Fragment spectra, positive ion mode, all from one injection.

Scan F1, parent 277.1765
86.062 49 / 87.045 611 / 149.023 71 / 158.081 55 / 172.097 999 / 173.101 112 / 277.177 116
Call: Tentative composition C12H25N2O5+. RT = 4.9 min.
Assigned peaks: m/z 86.062 C4H8NO+ (C8H17NO4 lost) | m/z 87.045 C4H7O2+ (C8H18N2O3 lost) | m/z 149.023 C8H5O3+ (C4H20N2O2 lost) | m/z 158.081 C7H12NO3+ (C5H13NO2 lost) | m/z 172.097 C8H14NO3+ (C4H11NO2 lost) | m/z 277.177 C12H25N2O5+ (precursor)

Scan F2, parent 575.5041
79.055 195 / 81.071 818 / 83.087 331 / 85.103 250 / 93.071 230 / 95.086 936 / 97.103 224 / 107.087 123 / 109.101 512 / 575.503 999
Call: Tentative composition C37H67O4+. This spectrum alone may not be enough to confirm it. RT = 4.9 min.
Assigned peaks: m/z 79.055 C6H7+ | m/z 81.071 C6H9+ | m/z 83.087 C6H11+ | m/z 85.103 C6H13+ | m/z 93.071 C7H9+ | m/z 95.086 C7H11+ | m/z 97.103 C7H13+ | m/z 107.087 C8H11+ | m/z 109.101 C8H13+ | m/z 575.503 C37H67O4+ (precursor)

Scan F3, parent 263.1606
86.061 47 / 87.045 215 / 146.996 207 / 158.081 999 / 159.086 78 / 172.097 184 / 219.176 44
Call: Tentative composition C11H23N2O5+. This scan alone may not settle the call. RT = 5.0 min.
Assigned peaks: m/z 86.061 C4H8NO+ (C7H15NO4 lost) | m/z 87.045 C4H7O2+ (C7H16N2O3 lost) | m/z 158.081 C7H12NO3+ (C4H11NO2 lost) | m/z 172.097 C8H14NO3+ (C3H9NO2 lost)

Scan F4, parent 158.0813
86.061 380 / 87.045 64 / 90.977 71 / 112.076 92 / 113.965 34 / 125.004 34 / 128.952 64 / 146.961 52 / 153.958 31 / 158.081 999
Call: Tentative composition C7H12NO3+. Possibly formed in the source. RT = 5.0 min.
Assigned peaks: m/z 86.061 C4H8NO+ (C3H4O2 lost) | m/z 87.045 C4H7O2+ (C3H5NO lost) | m/z 112.076 C6H10NO+ (CH2O2 lost) | m/z 158.081 C7H12NO3+ (precursor)

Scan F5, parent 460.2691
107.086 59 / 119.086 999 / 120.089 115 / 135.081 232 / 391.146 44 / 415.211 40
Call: Ion C26H38NO6+, likely [M+NH4]+ of C26H34O6; structure open. This scan alone may not settle the call. RT = 5.0 min.
Assigned peaks: m/z 107.086 C8H11+ | m/z 119.086 C9H11+ | m/z 135.081 C9H11O+ | m/z 415.211 C24H31O6+ (C2H7N lost)

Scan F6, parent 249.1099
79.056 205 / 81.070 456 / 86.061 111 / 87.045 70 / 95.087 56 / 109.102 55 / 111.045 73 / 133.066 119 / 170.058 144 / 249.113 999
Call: Small ions: 109.102 C8H13+, 95.087 C7H11+, 87.045 C4H7O2+, 86.061 C4H8NO+, 81.070 C6H9+, 79.056 C6H7+. RT = 5.0 min

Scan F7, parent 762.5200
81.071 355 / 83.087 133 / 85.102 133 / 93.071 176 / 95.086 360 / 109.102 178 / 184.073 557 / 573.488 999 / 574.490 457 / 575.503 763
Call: Small ions: 109.102 C8H13+, 95.086 C7H11+, 93.071 C7H9+, 85.102 C6H13+, 83.087 C6H11+, 81.071 C6H9+. RT = 5.0 min

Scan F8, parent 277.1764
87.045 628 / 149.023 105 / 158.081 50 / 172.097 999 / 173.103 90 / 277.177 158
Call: Tentative composition C12H25N2O5+. RT = 5.0 min.
Assigned peaks: m/z 87.045 C4H7O2+ (C8H18N2O3 lost) | m/z 149.023 C8H5O3+ (C4H20N2O2 lost) | m/z 158.081 C7H12NO3+ (C5H13NO2 lost) | m/z 172.097 C8H14NO3+ (C4H11NO2 lost) | m/z 277.177 C12H25N2O5+ (precursor)

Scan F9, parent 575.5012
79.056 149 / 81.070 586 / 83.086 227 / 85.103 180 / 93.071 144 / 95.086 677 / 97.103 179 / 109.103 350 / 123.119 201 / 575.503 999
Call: Ranked ion formulas (unconfirmed): C37H67O4+, score 0.50. Small ions: 123.119 C9H15+, 109.103 C8H13+, 97.103 C7H13+, 95.086 C7H11+, 93.071 C7H9+, 85.103 C6H13+, 83.086 C6H11+, 81.070 C6H9+, 79.056 C6H7+. RT = 5.0 min

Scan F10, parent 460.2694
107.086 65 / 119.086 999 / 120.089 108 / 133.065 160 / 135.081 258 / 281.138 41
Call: Ion C26H38NO6+, likely [M+NH4]+ of C26H34O6; structure open. This scan alone may not settle the call. RT = 5.1 min.
Assigned peaks: m/z 107.086 C8H11+ | m/z 119.086 C9H11+ | m/z 133.065 C9H9O+ | m/z 135.081 C9H11O+ | m/z 281.138 C15H21O5+ (C11H17NO lost)

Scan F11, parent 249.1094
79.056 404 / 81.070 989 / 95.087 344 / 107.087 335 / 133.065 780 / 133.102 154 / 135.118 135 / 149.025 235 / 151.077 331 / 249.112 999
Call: Tentative composition C12H18NaO4+. This scan alone may not settle the call. RT = 5.1 min.
Assigned peaks: m/z 79.056 C6H7+ (C6H11NaO4 lost) | m/z 81.070 C6H9+ (C6H9NaO4 lost) | m/z 95.087 C7H11+ (C5H7NaO4 lost) | m/z 107.087 C8H11+ (C4H7NaO4 lost) | m/z 133.065 C9H9O+ (C3H9NaO3 lost) | m/z 133.102 C10H13+ (C2H5NaO4 lost) | m/z 135.118 C10H15+ (C2H3NaO4 lost) | m/z 249.112 C12H18NaO4+ (precursor)

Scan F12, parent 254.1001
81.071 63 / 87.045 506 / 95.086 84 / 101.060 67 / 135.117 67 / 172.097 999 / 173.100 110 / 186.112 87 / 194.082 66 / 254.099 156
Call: Tentatively 2-[acetyl(2-acetyloxyethyl)amino]ethyl acetate, CC(=O)OCCN(CCOC(C)=O)C(C)=O (C10H17NO5, [M+Na]+). RT = 5.1 min.
Ranked candidates for C10H17NO5 [M+Na]+: 2-[acetyl(2-acetyloxyethyl)amino]ethyl acetate, CC(=O)OCCN(CCOC(C)=O)C(C)=O: 0.61 | none of these: 0.39
Assigned peaks: m/z 81.071 C6H9+ (C4H8NNaO5 lost) | m/z 87.045 C4H7O2+ (C6H10NNaO3 lost) | m/z 95.086 C7H11+ (C3H6NNaO5 lost) | m/z 101.060 C5H9O2+ (C5H8NNaO3 lost) | m/z 172.097 C8H14NO3+ (C2H3NaO2 lost) | m/z 194.082 C10H12NO3+ (H5NaO2 lost) | m/z 254.099 C10H17NNaO5+ (precursor)

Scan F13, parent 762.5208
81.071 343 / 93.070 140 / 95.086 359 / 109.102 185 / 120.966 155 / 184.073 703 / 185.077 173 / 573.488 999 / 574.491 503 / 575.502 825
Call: Small ions: 109.102 C8H13+, 95.086 C7H11+, 93.070 C7H9+, 81.071 C6H9+. RT = 5.1 min

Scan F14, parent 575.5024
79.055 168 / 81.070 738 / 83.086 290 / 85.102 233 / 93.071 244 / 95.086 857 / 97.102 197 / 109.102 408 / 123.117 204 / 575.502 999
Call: Tentative composition C37H67O4+. This scan alone may not settle the call. RT = 5.1 min.
Assigned peaks: m/z 79.055 C6H7+ | m/z 81.070 C6H9+ | m/z 83.086 C6H11+ | m/z 85.102 C6H13+ | m/z 93.071 C7H9+ | m/z 95.086 C7H11+ | m/z 97.102 C7H13+ | m/z 109.102 C8H13+ | m/z 123.117 C9H15+ | m/z 575.502 C37H67O4+ (precursor)

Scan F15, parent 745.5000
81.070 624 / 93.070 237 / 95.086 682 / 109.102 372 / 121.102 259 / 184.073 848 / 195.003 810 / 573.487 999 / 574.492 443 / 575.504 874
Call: Small ions: 121.102 C9H13+, 109.102 C8H13+, 95.086 C7H11+, 93.070 C7H9+, 81.070 C6H9+. RT = 5.2 min

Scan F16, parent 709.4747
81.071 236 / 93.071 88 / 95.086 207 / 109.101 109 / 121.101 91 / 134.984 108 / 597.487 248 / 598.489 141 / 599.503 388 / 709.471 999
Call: Small ions: 121.101 C9H13+, 109.101 C8H13+, 95.086 C7H11+, 93.071 C7H9+, 81.071 C6H9+. RT = 5.2 min

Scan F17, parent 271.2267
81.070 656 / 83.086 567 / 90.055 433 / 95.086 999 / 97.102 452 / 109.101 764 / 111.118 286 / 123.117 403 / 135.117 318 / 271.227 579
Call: Ion C16H31O3+, likely [M+H]+ of C16H30O3; structure open. RT = 5.2 min.
Assigned peaks: m/z 81.070 C6H9+ (C10H22O3 lost) | m/z 83.086 C6H11+ (C10H20O3 lost) | m/z 95.086 C7H11+ (C9H20O3 lost) | m/z 97.102 C7H13+ (C9H18O3 lost) | m/z 109.101 C8H13+ (C8H18O3 lost) | m/z 111.118 C8H15+ (C8H16O3 lost) | m/z 123.117 C9H15+ (C7H16O3 lost) | m/z 135.117 C10H15+ (C6H16O3 lost) | m/z 271.227 C16H31O3+ (precursor)

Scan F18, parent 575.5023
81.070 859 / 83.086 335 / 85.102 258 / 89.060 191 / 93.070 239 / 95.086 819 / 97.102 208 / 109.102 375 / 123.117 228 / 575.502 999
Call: Ion C37H67O4+, likely [M+H-H2O]+ of C37H68O5; structure open. Class: Glycerolipids. RT = 5.3 min.
Assigned peaks: m/z 81.070 C6H9+ | m/z 83.086 C6H11+ | m/z 85.102 C6H13+ | m/z 93.070 C7H9+ | m/z 95.086 C7H11+ | m/z 97.102 C7H13+ | m/z 109.102 C8H13+ | m/z 123.117 C9H15+ | m/z 575.502 C37H67O4+ (precursor)

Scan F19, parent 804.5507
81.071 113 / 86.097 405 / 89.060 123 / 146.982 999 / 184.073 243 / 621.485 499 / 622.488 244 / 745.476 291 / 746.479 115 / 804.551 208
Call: Tentatively the lipid PC 36:4 (C44H80NO8P, [M+Na]+). RT = 5.3 min.
Assigned peaks: m/z 81.071 C6H9+ | m/z 86.097 C5H12N+ | m/z 146.982 C2H5NaO4P+ | m/z 745.476 C41H71NaO8P+ (C3H9N lost) | m/z 804.551 C44H80NNaO8P+ (precursor)

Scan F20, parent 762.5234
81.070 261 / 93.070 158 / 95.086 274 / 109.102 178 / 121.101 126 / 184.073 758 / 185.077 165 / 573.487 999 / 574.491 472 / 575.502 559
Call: Small ions: 109.102 C8H13+, 95.086 C7H11+, 93.070 C7H9+, 81.070 C6H9+. RT = 5.4 min

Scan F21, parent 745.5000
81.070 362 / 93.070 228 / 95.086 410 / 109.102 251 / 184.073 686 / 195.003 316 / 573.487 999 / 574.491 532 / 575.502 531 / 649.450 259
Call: Small ions: 109.102 C8H13+, 95.086 C7H11+, 93.070 C7H9+, 81.070 C6H9+. RT = 5.4 min

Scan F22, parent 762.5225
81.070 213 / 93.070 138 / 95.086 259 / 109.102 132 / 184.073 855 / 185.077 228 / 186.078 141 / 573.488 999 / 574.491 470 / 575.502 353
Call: Small ions: 109.102 C8H13+, 95.086 C7H11+, 93.070 C7H9+, 81.070 C6H9+. RT = 5.5 min

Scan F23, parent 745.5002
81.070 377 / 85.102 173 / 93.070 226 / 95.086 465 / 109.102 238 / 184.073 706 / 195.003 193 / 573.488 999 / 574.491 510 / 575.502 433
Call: Small ions: 109.102 C8H13+, 95.086 C7H11+, 93.070 C7H9+, 85.102 C6H13+, 81.070 C6H9+. RT = 5.5 min

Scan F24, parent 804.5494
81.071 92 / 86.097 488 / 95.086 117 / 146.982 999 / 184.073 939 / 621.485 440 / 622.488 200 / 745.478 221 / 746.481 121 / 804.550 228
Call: Tentative composition C44H80NNaO8P+. Class: Glycerophospholipids. RT = 5.6 min.
Assigned peaks: m/z 81.071 C6H9+ | m/z 86.097 C5H12N+ | m/z 95.086 C7H11+ | m/z 146.982 C2H5NaO4P+ | m/z 745.478 C41H71NaO8P+ (C3H9N lost) | m/z 746.481 C40H70NNaO8P+ (C4H10 lost) | m/z 804.550 C44H80NNaO8P+ (precursor)

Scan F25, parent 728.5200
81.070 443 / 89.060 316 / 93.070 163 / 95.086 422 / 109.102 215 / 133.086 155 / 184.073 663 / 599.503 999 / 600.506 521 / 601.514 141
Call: Tentative composition C40H75NO8P+. This scan alone may not settle the call. RT = 5.6 min.
Assigned peaks: m/z 81.070 C6H9+ | m/z 93.070 C7H9+ | m/z 95.086 C7H11+ | m/z 109.102 C8H13+ | m/z 184.073 C5H15NO4P+

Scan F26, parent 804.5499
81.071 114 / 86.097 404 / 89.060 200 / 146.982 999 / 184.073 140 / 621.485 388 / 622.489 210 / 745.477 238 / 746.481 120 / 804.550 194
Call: Tentatively the lipid PC 36:4 (C44H80NO8P, [M+Na]+). RT = 5.7 min.
Assigned peaks: m/z 81.071 C6H9+ | m/z 86.097 C5H12N+ | m/z 146.982 C2H5NaO4P+ | m/z 745.477 C41H71NaO8P+ (C3H9N lost) | m/z 746.481 C40H70NNaO8P+ (C4H10 lost) | m/z 804.550 C44H80NNaO8P+ (precursor)

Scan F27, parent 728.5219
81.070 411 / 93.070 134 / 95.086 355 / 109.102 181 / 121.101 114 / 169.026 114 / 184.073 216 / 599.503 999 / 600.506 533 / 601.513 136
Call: Tentative composition C40H75NO8P+. RT = 5.7 min.
Assigned peaks: m/z 81.070 C6H9+ | m/z 93.070 C7H9+ | m/z 95.086 C7H11+ | m/z 109.102 C8H13+ | m/z 121.101 C9H13+ | m/z 169.026 C4H10O5P+ | m/z 184.073 C5H15NO4P+ | m/z 599.503 C39H67O4+ (CH8NO4P lost)

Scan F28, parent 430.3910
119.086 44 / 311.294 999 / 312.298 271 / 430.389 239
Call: [M]+ of C25H52NO4; a weak lead is bis(2-hydroxyethyl)-methyl-(2-octadecanoyloxyethyl)azanium, CCCCCCCCCCCCCCCCCC(=O)OCC[N+](C)(CCO)CCO or something close to it. RT = 5.8 min.
Ranked candidates: bis(2-hydroxyethyl)-methyl-(2-octadecanoyloxyethyl)azanium, CCCCCCCCCCCCCCCCCC(=O)OCC[N+](C)(CCO)CCO as [M]+: 0.61 | 2-(2-prop-2-enoxyethoxy)ethyl octadecanoate, C=CCOCCOCCOC(=O)CCCCCCCCCCCCCCCCC as [M+NH4]+: 0.04 | 2-[2-[2-(methylamino)ethoxy]ethoxy]ethyl octadecanoate, CCCCCCCCCCCCCCCCCC(=O)OCCOCCOCCNC as [M+H]+: 0.03 | none of these: 0.32
Assigned peaks: m/z 119.086 C9H11+ | m/z 311.294 C20H39O2+ (C5H13NO2 lost) | m/z 430.389 C25H52NO4+ (precursor)

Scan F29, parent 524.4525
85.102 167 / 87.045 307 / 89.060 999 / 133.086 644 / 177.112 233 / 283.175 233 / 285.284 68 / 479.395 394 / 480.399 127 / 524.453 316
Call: [M+NH4]+ of C28H58O7; a weak lead is CCCCCCCCCCCCCCCCOCCOCCOCCOCCOCCOCCO or something close to it. RT = 5.8 min.
Ranked candidates for C28H58O7 [M+NH4]+: CCCCCCCCCCCCCCCCOCCOCCOCCOCCOCCOCCO: 0.50 | none of these: 0.50
Assigned peaks: m/z 85.102 C6H13+ | m/z 87.045 C4H7O2+ | m/z 283.175 C12H27O7+ | m/z 479.395 C26H55O7+ (C2H7N lost) | m/z 524.453 C28H62NO7+ (precursor)

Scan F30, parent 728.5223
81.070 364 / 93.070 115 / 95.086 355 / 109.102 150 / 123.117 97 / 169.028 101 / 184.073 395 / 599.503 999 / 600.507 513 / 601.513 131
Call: Tentative composition C40H75NO8P+. This scan alone may not settle the call. RT = 5.8 min.
Ranked candidates for C40H71O8P [M+NH4]+: CCCCCC=CCC=CCCCCCCCC(=O)OCC(COP(=O)(O)OC)OC(=O)CCCCCCCC=CCC=CCCCCC: 0.10 | none of these: 0.90
Assigned peaks: m/z 81.070 C6H9+ | m/z 93.070 C7H9+ | m/z 95.086 C7H11+ | m/z 109.102 C8H13+ | m/z 123.117 C9H15+ | m/z 184.073 C5H15NO4P+ | m/z 599.503 C39H67O4+ (CH8NO4P lost)

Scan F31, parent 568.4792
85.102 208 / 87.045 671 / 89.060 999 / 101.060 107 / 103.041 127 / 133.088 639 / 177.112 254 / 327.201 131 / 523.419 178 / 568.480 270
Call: [M+NH4]+ of C30H62O8; a weak lead is CCCCCCCCCCCCCCCCOCCOCCOCCOCCOCCOCCOCCO or something close to it. Class: Organooxygen compounds. This scan alone may not settle the call. RT = 5.8 min.
Ranked candidates for C30H62O8 [M+NH4]+: CCCCCCCCCCCCCCCCOCCOCCOCCOCCOCCOCCOCCO: 0.63 | none of these: 0.37
Assigned peaks: m/z 85.102 C6H13+ | m/z 87.045 C4H7O2+ | m/z 101.060 C5H9O2+ | m/z 103.041 C4H7O3+ | m/z 327.201 C14H31O8+ | m/z 523.419 C28H59O8+ (C2H7N lost) | m/z 568.480 C30H66NO8+ (precursor)

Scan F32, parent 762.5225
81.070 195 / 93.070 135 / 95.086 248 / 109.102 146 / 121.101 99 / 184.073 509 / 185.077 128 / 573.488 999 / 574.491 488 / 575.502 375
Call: Small ions: 121.101 C9H13+, 109.102 C8H13+, 95.086 C7H11+, 93.070 C7H9+, 81.070 C6H9+. RT = 5.8 min

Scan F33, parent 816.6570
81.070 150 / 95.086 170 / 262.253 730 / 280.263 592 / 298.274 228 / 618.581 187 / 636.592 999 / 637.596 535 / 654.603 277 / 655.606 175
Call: Ion C46H90NO10+, likely [M+H]+ of C46H89NO10; structure open. RT = 5.9 min.
Assigned peaks: m/z 81.070 C6H9+ | m/z 95.086 C7H11+ | m/z 262.253 C18H32N+ | m/z 280.263 C18H34NO+ | m/z 298.274 C18H36NO2+ | m/z 618.581 C40H76NO3+ (C6H14O7 lost) | m/z 636.592 C40H78NO4+ (C6H12O6 lost) | m/z 637.596 C44H77O2+ (C2H13NO8 lost) | m/z 654.603 C40H80NO5+ (C6H10O5 lost) | m/z 655.606 C44H79O3+ (C2H11NO7 lost)

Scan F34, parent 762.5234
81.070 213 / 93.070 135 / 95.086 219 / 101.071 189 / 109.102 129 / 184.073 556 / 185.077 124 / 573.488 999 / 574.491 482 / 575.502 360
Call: Small ions: 109.102 C8H13+, 101.071 C4H9N2O+, 95.086 C7H11+, 93.070 C7H9+, 81.070 C6H9+. RT = 5.9 min

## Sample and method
Mass spectrometer: Q-Exactive
Run type: blank
Method: Q-Exactive LC-MS/MS
Study: 3D-Maize I
